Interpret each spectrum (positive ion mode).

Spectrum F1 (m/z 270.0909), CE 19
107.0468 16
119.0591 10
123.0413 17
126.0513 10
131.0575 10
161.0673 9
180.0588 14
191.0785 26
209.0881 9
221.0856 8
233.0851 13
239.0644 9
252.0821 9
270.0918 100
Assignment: Tentative composition C13H14N2NaO3+. The selected precursor is its M+1 isotope peak. It comes off at 89 s.

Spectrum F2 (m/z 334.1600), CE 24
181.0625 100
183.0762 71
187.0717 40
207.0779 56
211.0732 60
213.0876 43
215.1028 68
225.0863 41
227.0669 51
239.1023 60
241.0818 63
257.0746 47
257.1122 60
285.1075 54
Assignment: Formula: undetermined. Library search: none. It comes off at 93 s.

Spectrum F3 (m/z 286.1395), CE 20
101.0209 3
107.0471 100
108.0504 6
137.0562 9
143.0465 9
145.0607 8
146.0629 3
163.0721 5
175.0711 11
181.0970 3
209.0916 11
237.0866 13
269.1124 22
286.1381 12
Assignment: Losses from the precursor: NH3 to 269.1124. Formula: undetermined. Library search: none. It comes off at 93 s.

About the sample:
Organism: Homo sapiens
MS platform: Agilent 6550 QTOF
Run details: clinical group: unexplained infertility; material: follicular fluid; method: RPLC positive mode; fertility status: UI; sample source: Follicular fluid
Title: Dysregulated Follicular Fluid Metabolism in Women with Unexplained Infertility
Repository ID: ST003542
